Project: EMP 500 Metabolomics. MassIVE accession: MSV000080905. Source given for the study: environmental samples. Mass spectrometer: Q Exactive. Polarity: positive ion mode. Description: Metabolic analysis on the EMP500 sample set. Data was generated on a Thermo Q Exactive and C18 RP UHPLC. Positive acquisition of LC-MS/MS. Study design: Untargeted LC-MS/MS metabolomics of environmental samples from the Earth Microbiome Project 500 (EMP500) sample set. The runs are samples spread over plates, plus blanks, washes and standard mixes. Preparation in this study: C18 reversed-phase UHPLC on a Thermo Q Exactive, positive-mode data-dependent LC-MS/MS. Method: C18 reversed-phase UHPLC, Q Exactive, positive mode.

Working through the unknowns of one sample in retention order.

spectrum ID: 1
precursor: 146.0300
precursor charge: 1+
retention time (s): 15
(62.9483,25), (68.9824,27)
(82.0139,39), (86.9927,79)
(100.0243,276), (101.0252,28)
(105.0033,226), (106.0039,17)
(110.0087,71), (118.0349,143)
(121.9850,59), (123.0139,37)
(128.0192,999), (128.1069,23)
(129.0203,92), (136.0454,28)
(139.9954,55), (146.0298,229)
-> Likely magnesium adduct ion: MgC3H8NO4+.

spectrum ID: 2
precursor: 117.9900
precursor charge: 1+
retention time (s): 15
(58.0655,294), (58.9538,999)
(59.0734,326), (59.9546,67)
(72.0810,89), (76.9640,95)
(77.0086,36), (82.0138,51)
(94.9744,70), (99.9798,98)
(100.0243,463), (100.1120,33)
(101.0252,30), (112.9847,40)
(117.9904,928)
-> Likely magnesium adduct ion: MgC2H5NOCl+.

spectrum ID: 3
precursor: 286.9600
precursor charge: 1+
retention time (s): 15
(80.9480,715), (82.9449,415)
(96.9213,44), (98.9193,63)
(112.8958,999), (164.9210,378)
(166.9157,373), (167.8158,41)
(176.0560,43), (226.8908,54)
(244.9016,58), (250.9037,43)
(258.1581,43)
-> Reads as inorganic or metal-containing ion.

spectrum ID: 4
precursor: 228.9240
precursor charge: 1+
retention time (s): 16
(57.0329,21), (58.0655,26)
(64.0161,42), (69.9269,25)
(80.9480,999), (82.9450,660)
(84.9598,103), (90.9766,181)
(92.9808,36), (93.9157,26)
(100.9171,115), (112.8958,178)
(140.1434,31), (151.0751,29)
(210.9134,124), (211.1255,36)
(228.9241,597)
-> Reads as inorganic or metal-containing ion.

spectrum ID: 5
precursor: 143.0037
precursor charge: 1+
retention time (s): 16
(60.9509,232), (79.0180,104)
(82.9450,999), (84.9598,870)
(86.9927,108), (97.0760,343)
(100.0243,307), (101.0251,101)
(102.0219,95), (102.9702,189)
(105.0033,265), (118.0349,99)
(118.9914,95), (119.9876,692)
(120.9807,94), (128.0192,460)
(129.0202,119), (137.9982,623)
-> Likely calcium adduct ion: CaC7H5N+.

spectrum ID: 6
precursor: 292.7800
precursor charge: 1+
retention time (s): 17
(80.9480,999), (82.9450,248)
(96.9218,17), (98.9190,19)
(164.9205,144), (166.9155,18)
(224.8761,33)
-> Reads as inorganic or metal-containing ion.

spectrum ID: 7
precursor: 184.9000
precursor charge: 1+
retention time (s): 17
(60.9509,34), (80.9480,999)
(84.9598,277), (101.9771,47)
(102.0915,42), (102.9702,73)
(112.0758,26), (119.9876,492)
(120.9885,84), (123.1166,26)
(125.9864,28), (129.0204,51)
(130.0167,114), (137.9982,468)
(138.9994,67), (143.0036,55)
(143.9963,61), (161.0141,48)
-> Reads as inorganic or metal-containing ion. This scan alone may not settle the call.

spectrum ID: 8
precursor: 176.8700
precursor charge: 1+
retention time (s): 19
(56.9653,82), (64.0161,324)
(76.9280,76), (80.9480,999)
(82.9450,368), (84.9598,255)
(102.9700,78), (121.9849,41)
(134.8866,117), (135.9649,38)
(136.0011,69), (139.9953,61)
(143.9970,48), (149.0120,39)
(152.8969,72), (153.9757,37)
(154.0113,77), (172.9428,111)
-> Reads as inorganic or metal-containing ion.

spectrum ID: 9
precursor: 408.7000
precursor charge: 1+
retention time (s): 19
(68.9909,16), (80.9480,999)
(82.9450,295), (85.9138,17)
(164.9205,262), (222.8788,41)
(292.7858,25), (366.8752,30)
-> Reads as inorganic or metal-containing ion.

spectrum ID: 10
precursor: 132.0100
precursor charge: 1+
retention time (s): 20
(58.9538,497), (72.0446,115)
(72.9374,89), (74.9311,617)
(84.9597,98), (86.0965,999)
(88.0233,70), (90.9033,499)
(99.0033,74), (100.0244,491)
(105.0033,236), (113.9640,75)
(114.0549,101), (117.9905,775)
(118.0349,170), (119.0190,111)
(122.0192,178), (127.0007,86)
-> By mass alone: 72.0446 C3H6NO+. No formula scored well. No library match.

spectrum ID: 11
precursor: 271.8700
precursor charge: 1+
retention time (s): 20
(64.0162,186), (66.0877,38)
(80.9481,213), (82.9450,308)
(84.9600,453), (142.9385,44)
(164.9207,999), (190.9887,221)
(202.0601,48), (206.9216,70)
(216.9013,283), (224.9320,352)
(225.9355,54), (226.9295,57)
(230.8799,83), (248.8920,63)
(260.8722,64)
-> Reads as inorganic or metal-containing ion.

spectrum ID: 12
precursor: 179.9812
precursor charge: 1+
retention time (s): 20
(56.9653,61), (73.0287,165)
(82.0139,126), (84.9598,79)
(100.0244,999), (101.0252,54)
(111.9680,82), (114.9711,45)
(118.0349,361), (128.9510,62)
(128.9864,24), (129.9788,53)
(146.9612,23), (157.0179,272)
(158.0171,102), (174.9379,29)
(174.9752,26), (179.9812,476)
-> Neutral losses: SO3 to 100.0244. No formula scored well. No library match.

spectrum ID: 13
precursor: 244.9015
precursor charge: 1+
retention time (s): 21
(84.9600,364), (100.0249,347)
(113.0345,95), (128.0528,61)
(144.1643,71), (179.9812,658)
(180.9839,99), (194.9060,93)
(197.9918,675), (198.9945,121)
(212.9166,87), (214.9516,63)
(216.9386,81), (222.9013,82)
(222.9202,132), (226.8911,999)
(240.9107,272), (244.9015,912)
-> Reads as inorganic or metal-containing ion.

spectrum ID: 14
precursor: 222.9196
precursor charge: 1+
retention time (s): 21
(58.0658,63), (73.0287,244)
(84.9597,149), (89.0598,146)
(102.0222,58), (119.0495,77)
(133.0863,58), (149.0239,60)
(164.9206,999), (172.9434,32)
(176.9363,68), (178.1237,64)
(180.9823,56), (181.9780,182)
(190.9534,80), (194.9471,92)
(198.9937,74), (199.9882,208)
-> No formula scored well. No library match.

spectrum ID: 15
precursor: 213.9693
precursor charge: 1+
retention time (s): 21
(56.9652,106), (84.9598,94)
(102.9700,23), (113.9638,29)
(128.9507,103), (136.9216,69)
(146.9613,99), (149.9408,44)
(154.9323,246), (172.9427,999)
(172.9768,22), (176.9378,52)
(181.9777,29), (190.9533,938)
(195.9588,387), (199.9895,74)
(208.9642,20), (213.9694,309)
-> Reads as inorganic or metal-containing ion.

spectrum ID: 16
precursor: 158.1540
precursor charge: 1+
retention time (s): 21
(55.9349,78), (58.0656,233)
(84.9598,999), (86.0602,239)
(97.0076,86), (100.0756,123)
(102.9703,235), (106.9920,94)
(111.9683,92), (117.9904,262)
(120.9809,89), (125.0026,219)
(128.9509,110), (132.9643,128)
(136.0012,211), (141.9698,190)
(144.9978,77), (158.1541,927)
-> Tentative composition C9H20NO+. Some main peaks are unassigned, so the spectrum may be mixed.

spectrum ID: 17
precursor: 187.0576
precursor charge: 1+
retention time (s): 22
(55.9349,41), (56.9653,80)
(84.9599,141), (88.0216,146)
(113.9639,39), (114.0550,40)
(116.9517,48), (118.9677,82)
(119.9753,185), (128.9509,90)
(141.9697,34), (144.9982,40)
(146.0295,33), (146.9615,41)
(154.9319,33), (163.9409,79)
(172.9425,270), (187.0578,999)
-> Composition C6H12NaO5+; not identified further. Another ion of the same compound would help confirm this.

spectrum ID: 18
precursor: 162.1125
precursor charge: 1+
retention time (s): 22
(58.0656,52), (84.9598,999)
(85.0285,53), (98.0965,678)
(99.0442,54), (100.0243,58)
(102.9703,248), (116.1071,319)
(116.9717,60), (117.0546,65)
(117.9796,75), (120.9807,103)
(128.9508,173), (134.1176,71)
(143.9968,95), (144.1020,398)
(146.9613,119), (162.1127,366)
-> Tentative composition C7H16NO3+. This scan alone may not settle the call.

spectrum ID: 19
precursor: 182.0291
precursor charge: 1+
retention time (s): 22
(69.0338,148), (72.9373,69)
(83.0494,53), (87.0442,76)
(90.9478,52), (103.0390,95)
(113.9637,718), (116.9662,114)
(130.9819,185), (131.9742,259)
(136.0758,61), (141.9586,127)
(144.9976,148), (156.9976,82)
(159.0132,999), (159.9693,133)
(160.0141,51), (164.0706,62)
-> By mass alone: 103.0390 C4H7O3+, 83.0494 C5H7O+, 69.0338 C4H5O+. No formula scored well. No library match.

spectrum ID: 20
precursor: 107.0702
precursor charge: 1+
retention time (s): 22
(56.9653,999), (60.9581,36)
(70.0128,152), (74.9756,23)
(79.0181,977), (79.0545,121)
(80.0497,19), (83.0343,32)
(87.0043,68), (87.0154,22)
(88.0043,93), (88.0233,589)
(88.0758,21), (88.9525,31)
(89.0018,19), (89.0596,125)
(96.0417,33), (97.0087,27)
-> Tentative composition C4H11O3+. Some main peaks are unassigned, so the spectrum may be mixed.

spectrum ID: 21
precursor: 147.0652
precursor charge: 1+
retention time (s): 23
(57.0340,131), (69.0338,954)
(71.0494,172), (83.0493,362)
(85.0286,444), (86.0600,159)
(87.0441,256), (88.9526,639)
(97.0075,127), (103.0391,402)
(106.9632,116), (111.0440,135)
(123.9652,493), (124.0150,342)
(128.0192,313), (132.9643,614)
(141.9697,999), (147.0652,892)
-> Composition C6H11O4+; not identified further. Some main peaks are unassigned, so the spectrum may be mixed.

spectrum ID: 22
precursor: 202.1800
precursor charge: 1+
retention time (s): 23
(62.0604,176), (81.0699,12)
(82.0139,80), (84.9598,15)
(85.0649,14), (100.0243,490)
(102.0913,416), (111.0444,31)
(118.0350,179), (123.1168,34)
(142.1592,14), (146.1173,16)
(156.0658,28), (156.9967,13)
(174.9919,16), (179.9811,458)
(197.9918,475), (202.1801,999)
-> Composition C11H24NO2+; not identified further. Some main peaks are unassigned, so the spectrum may be mixed.

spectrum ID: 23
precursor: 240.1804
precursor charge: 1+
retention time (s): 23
(73.0287,18), (84.9599,11)
(89.0597,681) "C4H9O2+", (90.0630,20)
(103.0389,13), (107.0703,70) "C4H11O3+"
(133.0859,356), (134.0893,13)
(142.9387,69), (151.0966,62) "C6H15O4+ loss of C4H11NO"
(177.1124,55) "C8H17O4+ loss of C2H9NO", (195.1227,999) "C8H19O5+ loss of C2H7N"
(196.1262,48), (240.1799,11) "precursor"
-> Likely 3,6,9,12-Tetraoxatetradecan-1-ol, CCOCCOCCOCCOCCO (C10H22O5, [M+NH4]+). Likely class: Organooxygen compounds.
Chance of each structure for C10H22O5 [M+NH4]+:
  3,6,9,12-Tetraoxatetradecan-1-ol, CCOCCOCCOCCOCCO: 0.73
  something else: 0.27

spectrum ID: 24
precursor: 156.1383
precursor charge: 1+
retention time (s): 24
(55.0548,17), (56.9652,34)
(58.0656,999) "C3H8N+ loss of C6H10O", (69.0701,18)
(74.9311,227), (83.0493,97) "C5H7O+ loss of C4H11N"
(97.0648,113) "C6H9O+ loss of C3H9N", (104.0306,113)
(111.0441,44), (113.0358,102)
(113.9637,39), (115.9641,38)
(131.9741,15), (132.9647,48)
(132.9777,38), (133.9754,15)
(141.9699,78), (156.1385,337) "precursor"
-> [M+H]+ of C9H17NO; best candidate, uncertain: Triacetonamine, CC1(C)CC(=O)CC(C)(C)N1. Likely class: Piperidines.
Chance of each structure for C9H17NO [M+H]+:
  Triacetonamine, CC1(C)CC(=O)CC(C)(C)N1: 0.64
  2,2,6,6-tetramethylpiperidin-3-one, CC1(C)CCC(=O)C(C)(C)N1: 0.03
  something else: 0.33

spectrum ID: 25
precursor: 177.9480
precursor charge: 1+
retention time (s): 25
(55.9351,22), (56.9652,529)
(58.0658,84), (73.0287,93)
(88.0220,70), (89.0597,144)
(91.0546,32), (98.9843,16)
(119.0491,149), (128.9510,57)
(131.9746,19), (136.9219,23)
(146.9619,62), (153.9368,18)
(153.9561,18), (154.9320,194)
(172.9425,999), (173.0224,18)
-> Reads as inorganic or metal-containing ion.
